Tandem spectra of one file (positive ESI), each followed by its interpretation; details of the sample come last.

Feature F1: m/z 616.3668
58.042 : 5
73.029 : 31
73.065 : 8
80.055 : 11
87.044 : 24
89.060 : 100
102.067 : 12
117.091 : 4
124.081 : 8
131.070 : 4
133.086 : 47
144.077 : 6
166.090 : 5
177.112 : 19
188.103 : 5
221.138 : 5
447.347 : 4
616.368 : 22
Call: Low-mass fragments fit 144.077 C5H10N3O2+, 89.060 C4H9O2+, 87.044 C4H7O2+, 73.065 C4H9O+, 73.029 C3H5O2+. RT = 270 s

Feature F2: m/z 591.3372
58.042 : 6
73.029 : 31 "C3H5O2+"
73.065 : 9 "C4H9O+"
80.055 : 13
87.044 : 26 "C4H7O2+"
89.060 : 100 "C4H9O2+"
102.068 : 16
107.085 : 6 "C8H11+"
124.081 : 9
133.086 : 50
137.063 : 6
143.107 : 5 "C8H15O2+"
146.093 : 5
166.090 : 7
177.112 : 22 "C8H17O4+"
188.103 : 9
221.139 : 6 "C10H21O5+"
591.333 : 35 "C27H52NaO12+ (precursor)"
Call: Ion C27H52NaO12+, likely [M+Na]+ of C27H52O12; structure open. This ion alone may not settle the call. Confidence 0.72. RT = 275 s

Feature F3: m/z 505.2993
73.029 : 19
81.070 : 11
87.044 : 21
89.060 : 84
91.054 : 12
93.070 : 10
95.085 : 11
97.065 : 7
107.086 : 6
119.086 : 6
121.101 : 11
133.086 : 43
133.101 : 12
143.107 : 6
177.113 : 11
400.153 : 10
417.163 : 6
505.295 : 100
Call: Formula candidates: C25H45O10+, score 0.35. Low-mass fragments fit 143.107 C8H15O2+, 121.101 C9H13+, 119.086 C9H11+, 107.086 C8H11+, 97.065 C6H9O+, 95.085 C7H11+, 93.070 C7H9+, 91.054 C7H7+, 89.060 C4H9O2+, 87.044 C4H7O2+, 81.070 C6H9+, 73.029 C3H5O2+. RT = 290 s

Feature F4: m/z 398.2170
81.070 : 19 "C6H9+"
89.060 : 12 "C4H9O2+"
93.070 : 22 "C7H9+"
95.086 : 27 "C7H11+"
107.085 : 16 "C8H11+"
109.101 : 11 "C8H13+"
110.060 : 100 "C6H8NO+"
121.101 : 18 "C9H13+"
133.101 : 17
135.117 : 22 "C10H15+"
149.132 : 16 "C11H17+"
159.117 : 45 "C12H15+"
171.138 : 13 "C10H19O2+"
177.127 : 43 "C12H17O+"
218.154 : 27 "C14H20NO+"
236.165 : 17 "C14H22NO2+"
337.198 : 22
338.200 : 15
Call: Ion C20H32NO7+, likely [M+H]+ of C20H31NO7; structure open. Confidence 0.82. RT = 302 s

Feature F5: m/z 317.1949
57.070 : 12 "C4H9+"
81.070 : 6 "C6H9+"
86.097 : 5
93.070 : 5 "C7H9+"
95.086 : 7 "C7H11+"
107.086 : 5 "C8H11+"
109.101 : 7 "C8H13+"
119.086 : 4
121.101 : 8 "C9H13+"
135.116 : 5 "C10H15+"
161.133 : 6 "C12H17+"
163.148 : 5 "C12H19+"
171.138 : 100 "C10H19O2+"
172.142 : 5
179.143 : 15 "C12H19O+"
180.146 : 4
239.164 : 9 "C14H23O3+ loss of C2H6O3"
240.167 : 4
Call: Best ion formula, uncertain: C16H29O6+. This ion alone may not settle the call. Confidence 0.58. RT = 306 s

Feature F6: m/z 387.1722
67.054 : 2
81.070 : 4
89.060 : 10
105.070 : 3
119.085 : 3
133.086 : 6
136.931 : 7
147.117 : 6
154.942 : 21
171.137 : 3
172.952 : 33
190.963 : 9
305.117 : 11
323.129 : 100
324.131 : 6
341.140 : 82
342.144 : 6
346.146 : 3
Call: Low-mass fragments fit 147.117 C11H15+, 89.060 C4H9O2+. RT = 323 s

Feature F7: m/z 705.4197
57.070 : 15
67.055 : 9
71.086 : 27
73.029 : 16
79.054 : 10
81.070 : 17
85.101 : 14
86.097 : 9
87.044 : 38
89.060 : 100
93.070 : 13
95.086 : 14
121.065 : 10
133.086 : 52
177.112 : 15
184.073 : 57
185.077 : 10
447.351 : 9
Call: Low-mass fragments fit 121.065 C8H9O+, 95.086 C7H11+, 93.070 C7H9+, 89.060 C4H9O2+, 87.044 C4H7O2+, 86.097 C5H12N+, 85.101 C6H13+, 81.070 C6H9+, 79.054 C6H7+, 73.029 C3H5O2+, 71.086 C5H11+, 67.055 C5H7+, 57.070 C4H9+. RT = 448 s

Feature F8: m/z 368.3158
67.055 : 3
69.070 : 5 "C5H9+"
72.081 : 26 "C4H10N+"
81.070 : 6 "C6H9+"
83.086 : 4
86.097 : 100 "C5H12N+"
87.100 : 3
93.070 : 3
95.086 : 4 "C7H11+"
97.101 : 3
107.086 : 3
109.101 : 3
118.086 : 19 "C5H12NO2+"
121.101 : 7 "C9H13+"
132.102 : 72 "C6H14NO2+"
135.117 : 5 "C10H15+"
322.310 : 3
368.316 : 6 "C22H42NO3+ (precursor)"
Call: A weak lead: FA 16:1 amide of leucine, C22H41NO3, [M+H]+. Confidence 0.67. RT = 455 s

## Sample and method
Organism or sample type: Homo sapiens
Instrument: Q Exactive
Study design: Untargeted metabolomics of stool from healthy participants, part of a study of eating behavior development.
Extract: ethanol-water (9:1)
Method: C18 RP-UHPLC, Q Exactive, positive mode
Clinical group: healthy
Material: stool
Project: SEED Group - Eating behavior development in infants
Keywords: Metabolomics
